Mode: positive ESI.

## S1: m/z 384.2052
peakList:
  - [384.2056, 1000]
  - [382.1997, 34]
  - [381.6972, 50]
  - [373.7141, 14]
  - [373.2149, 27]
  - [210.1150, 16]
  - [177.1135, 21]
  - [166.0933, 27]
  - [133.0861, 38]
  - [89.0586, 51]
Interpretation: Small ions: 89.0586 C4H9O2+. Often a marker: 89.0586 (polyethylene glycol unit); isomers are possible. Retention 191 s.

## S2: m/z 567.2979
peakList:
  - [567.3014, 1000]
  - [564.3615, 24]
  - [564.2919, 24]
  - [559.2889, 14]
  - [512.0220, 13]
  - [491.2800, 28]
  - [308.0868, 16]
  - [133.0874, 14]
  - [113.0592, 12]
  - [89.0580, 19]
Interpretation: The ion is C24H48NaO13+. Another ion of the same compound would help confirm this. Retention 192 s.

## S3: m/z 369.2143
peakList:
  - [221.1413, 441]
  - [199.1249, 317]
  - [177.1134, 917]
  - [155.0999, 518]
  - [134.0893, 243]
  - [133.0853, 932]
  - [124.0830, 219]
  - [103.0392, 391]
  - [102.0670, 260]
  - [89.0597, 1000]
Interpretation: Probably not a sample metabolite as such: magnesium adduct ion, MgC15H36NO5Cl+. Retention 192 s.

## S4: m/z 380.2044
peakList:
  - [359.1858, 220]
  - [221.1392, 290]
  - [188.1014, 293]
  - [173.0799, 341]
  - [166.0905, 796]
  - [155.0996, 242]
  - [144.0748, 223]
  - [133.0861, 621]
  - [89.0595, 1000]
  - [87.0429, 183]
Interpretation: Probably not a sample metabolite as such: magnesium adduct ion, MgC17H30N3O5+. Retention 192 s.

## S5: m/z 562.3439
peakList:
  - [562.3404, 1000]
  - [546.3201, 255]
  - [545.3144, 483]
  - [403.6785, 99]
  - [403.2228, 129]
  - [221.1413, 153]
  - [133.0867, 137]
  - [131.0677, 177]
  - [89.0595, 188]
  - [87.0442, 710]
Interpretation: The ion is C24H52NO13+. A better scan would help confirm this. Retention 192 s.

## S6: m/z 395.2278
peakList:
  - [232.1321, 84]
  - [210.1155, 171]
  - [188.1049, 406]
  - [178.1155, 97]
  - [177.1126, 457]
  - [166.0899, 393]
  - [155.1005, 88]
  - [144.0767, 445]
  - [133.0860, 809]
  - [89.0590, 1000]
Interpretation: Small ions: 89.0590 C4H9O2+. Often a marker: 89.0590 (polyethylene glycol unit); isomers are possible. Retention 193 s.

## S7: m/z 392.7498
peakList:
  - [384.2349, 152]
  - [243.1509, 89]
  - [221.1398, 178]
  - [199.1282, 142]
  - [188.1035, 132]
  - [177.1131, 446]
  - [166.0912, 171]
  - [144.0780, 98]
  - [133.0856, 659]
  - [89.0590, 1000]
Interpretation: Small ions: 89.0590 C4H9O2+. Often a marker: 89.0590 (polyethylene glycol unit); isomers are possible. Retention 193 s.

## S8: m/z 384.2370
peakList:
  - [221.1395, 103, "C13H19NO2+•"]
  - [199.1250, 111]
  - [177.1128, 482, "C8H17O4+"]
  - [155.0996, 331]
  - [146.0936, 136]
  - [133.0860, 1000]
  - [124.0804, 244]
  - [102.0674, 206]
  - [89.0590, 963, "C4H9O2+"]
  - [80.0538, 109]
Interpretation: Likely formula C20H33NO6 ([M+H]+, ion C20H34NO6+). A better scan would help confirm this. Retention 194 s.

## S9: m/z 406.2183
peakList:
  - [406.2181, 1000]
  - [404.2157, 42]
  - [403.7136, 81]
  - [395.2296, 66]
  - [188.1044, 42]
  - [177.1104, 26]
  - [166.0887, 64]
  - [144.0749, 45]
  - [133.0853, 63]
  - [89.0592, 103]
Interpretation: Probably not a sample metabolite as such: magnesium adduct ion, MgC16H35N4O4Cl+. Retention 194 s.

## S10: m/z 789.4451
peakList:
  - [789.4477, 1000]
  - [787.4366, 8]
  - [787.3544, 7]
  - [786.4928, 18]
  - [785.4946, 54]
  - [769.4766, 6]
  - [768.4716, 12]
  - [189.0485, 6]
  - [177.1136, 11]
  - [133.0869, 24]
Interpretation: The ion is C34H70NaO18+. Another ion of the same compound would help confirm this. Retention 194 s.

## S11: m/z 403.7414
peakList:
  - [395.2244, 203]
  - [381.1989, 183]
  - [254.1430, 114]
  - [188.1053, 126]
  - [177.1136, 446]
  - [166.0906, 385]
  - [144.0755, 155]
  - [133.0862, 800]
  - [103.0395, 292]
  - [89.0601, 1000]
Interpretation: Small ions: 144.0755 C5H10N3O2+, 103.0395 C4H7O3+, 89.0601 C4H9O2+. Often a marker: 89.0601 (polyethylene glycol unit); isomers are possible. Retention 195 s.

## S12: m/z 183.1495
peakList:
  - [183.1489, 479, "precursor"]
  - [159.9714, 109]
  - [157.1233, 31]
  - [156.1379, 1000, "C9H18NO+ loss of HCN"]
  - [141.9611, 48]
  - [111.0435, 37]
  - [111.0037, 31]
  - [97.9654, 51]
  - [85.0665, 86]
  - [77.0028, 32]
Interpretation: Likely formula C10H18N2O ([M+H]+, ion C10H19N2O+). A better scan would help confirm this. Retention 196 s.

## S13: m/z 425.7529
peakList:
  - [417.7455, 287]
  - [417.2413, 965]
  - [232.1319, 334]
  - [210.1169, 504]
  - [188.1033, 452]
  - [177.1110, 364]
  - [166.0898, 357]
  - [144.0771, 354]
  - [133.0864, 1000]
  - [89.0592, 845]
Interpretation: Small ions: 89.0592 C4H9O2+. Often a marker: 89.0592 (polyethylene glycol unit); isomers are possible. Retention 197 s.

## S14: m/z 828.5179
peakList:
  - [828.5167, 1000, "precursor"]
  - [812.5118, 28]
  - [811.4773, 80]
  - [474.9312, 28]
  - [177.1129, 127]
  - [177.0931, 33]
  - [135.0998, 36]
  - [133.0858, 361]
  - [89.0594, 294, "C4H9O2+ (piece *CCOCCO)"]
  - [87.0428, 38]
Interpretation: Likely OCCOCCOCCOCCOCCOCCOCCOCCOCCOCCOCCOCCOCCOCCOCCOCCOCCOCCO (C36H74O19, [M+NH4]+). Class: Organooxygen compounds. Retention 197 s.
Chance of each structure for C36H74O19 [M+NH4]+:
OCCOCCOCCOCCOCCOCCOCCOCCOCCOCCOCCOCCOCCOCCOCCOCCOCCOCCO: 0.71
other: 0.29

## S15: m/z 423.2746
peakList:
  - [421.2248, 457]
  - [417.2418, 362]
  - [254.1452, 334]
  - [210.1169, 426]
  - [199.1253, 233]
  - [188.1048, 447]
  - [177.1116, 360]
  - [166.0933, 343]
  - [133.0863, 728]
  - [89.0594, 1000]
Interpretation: Small ions: 89.0594 C4H9O2+. Often a marker: 89.0594 (polyethylene glycol unit); isomers are possible. Retention 197 s.

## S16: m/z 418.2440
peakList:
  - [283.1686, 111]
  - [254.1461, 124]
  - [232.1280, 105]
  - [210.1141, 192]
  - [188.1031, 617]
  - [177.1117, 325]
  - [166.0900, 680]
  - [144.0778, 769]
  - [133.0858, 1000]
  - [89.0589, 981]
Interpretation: Small ions: 89.0589 C4H9O2+. Often a marker: 89.0589 (polyethylene glycol unit); isomers are possible. Retention 197 s.

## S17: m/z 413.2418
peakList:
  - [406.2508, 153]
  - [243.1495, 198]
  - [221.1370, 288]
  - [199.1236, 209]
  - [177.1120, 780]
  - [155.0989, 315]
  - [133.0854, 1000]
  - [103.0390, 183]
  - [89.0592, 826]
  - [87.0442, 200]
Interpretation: Probably not a sample metabolite as such: magnesium adduct ion, MgC15H39N3O6S+. Retention 197 s.

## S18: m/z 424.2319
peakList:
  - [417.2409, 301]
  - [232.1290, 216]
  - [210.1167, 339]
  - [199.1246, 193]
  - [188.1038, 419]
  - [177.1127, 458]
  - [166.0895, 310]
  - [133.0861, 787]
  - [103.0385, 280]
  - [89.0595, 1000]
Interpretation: Probably not a sample metabolite as such: magnesium adduct ion, MgC16H37N4O5Cl+. Retention 198 s.

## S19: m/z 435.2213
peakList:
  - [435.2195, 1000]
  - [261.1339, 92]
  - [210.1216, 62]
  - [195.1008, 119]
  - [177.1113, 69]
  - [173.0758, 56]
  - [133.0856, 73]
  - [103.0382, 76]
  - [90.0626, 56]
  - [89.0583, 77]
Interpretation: Tentative composition C18H36NaO10+. Another ion of the same compound would help confirm this. Retention 198 s.

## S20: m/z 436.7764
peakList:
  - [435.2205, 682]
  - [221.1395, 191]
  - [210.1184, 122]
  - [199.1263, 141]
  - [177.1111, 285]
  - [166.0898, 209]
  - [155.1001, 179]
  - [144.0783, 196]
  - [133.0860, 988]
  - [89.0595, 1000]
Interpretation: Small ions: 89.0595 C4H9O2+. Often a marker: 89.0595 (polyethylene glycol unit); isomers are possible. Retention 199 s.

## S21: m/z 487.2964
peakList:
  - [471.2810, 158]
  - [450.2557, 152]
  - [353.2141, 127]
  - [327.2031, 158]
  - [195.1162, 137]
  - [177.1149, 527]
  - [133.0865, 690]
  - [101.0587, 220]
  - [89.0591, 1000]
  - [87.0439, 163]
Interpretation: Small ions: 89.0591 C4H9O2+, 87.0439 C4H7O2+. Often a marker: 89.0591 (polyethylene glycol unit); isomers are possible. Retention 199 s.

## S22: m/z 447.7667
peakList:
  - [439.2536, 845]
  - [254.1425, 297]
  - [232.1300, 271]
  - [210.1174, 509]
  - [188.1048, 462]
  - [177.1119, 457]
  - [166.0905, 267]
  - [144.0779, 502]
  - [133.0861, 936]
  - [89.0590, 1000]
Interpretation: Small ions: 89.0590 C4H9O2+. Often a marker: 89.0590 (polyethylene glycol unit); isomers are possible. Retention 199 s.

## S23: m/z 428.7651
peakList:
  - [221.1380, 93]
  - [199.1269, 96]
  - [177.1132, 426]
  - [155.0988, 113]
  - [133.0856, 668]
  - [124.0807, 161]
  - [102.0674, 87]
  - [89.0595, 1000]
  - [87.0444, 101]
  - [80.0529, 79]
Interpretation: Small ions: 89.0595 C4H9O2+, 87.0444 C4H7O2+. Often a marker: 89.0595 (polyethylene glycol unit); isomers are possible. Retention 200 s.

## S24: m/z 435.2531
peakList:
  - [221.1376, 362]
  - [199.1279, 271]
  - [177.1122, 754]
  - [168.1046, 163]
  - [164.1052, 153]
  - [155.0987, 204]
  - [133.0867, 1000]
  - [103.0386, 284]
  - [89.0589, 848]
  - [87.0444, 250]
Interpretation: Small ions: 103.0386 C4H7O3+, 89.0589 C4H9O2+, 87.0444 C4H7O2+. Often a marker: 89.0589 (polyethylene glycol unit); isomers are possible. Retention 201 s.

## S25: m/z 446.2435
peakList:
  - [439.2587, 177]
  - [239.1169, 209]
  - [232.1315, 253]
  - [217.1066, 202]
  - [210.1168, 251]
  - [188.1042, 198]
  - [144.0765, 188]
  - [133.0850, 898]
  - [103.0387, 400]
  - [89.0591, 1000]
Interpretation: Small ions: 103.0387 C4H7O3+, 89.0591 C4H9O2+. Often a marker: 89.0591 (polyethylene glycol unit); isomers are possible. Retention 201 s.

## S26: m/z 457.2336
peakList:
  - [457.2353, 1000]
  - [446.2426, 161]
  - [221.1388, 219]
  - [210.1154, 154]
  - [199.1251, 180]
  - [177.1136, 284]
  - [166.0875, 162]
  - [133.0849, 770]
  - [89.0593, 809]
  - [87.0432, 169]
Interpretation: Small ions: 89.0593 C4H9O2+, 87.0432 C4H7O2+. Often a marker: 89.0593 (polyethylene glycol unit); isomers are possible. Retention 201 s.

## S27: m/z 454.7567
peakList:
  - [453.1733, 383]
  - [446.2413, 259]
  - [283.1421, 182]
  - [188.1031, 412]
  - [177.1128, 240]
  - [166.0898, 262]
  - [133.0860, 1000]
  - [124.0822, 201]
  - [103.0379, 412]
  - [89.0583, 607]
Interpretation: Small ions: 103.0379 C4H7O3+. Retention 201 s.

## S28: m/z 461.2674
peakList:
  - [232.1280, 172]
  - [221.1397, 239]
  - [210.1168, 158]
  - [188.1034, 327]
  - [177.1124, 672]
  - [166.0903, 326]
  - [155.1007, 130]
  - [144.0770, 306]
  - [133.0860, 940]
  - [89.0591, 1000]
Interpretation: Small ions: 89.0591 C4H9O2+. Often a marker: 89.0591 (polyethylene glycol unit); isomers are possible. Ranked ion formulas (unconfirmed): C22H41N2O6S+ 0.12. Retention 202 s.

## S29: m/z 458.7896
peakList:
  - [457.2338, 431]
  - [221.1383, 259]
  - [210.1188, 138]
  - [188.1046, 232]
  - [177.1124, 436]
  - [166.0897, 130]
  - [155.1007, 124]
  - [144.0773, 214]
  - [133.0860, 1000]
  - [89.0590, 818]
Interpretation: Small ions: 89.0590 C4H9O2+. Often a marker: 89.0590 (polyethylene glycol unit); isomers are possible. Retention 202 s.

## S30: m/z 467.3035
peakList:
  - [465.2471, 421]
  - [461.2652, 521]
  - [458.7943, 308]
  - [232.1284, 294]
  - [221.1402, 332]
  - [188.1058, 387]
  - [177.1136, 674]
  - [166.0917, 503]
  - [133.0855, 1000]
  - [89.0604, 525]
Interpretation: Tentative composition C26H43O7+. A better scan would help confirm this. Retention 202 s.

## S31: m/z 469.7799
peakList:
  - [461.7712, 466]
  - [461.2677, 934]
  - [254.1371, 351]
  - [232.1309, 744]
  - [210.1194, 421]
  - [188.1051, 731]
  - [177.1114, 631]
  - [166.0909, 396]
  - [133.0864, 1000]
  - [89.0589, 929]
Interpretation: Small ions: 89.0589 C4H9O2+. Often a marker: 89.0589 (polyethylene glycol unit); isomers are possible. Retention 203 s.

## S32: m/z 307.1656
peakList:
  - [307.1648, 444, "precursor"]
  - [290.1501, 226]
  - [289.1553, 1000, "C16H21N2O3+ loss of H2O"]
  - [273.1371, 221, "C16H19NO3+•"]
  - [230.1172, 121, "C14H16NO2+ loss of C2H7NO2"]
  - [202.1259, 152]
  - [150.0557, 359]
  - [138.0890, 204]
  - [122.0605, 352, "C7H8NO+"]
  - [97.0657, 104]
Interpretation: Likely formula C16H22N2O4 ([M+H]+, ion C16H23N2O4+). A better scan would help confirm this. Retention 203 s.

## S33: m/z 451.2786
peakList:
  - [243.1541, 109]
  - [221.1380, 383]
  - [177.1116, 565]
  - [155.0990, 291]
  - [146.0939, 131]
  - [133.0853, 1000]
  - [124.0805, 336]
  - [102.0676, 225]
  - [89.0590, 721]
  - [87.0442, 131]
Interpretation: Small ions: 89.0590 C4H9O2+, 87.0442 C4H7O2+. Often a marker: 89.0590 (polyethylene glycol unit); isomers are possible. Retention 203 s.

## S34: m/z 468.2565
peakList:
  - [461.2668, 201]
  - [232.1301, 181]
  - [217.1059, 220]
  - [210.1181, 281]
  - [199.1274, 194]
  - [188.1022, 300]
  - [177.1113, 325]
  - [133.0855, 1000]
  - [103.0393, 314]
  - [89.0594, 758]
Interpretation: Small ions: 103.0393 C4H7O3+, 89.0594 C4H9O2+. Often a marker: 89.0594 (polyethylene glycol unit); isomers are possible. Retention 203 s.

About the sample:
Source: Homo sapiens
Mass spectrometer: maXis
Study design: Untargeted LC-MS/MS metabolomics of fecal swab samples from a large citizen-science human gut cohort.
Material: feces
Clinical group: unhealthy (not otherwise specified)
Extract: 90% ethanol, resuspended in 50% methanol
Study: AmericanGut3K dataset
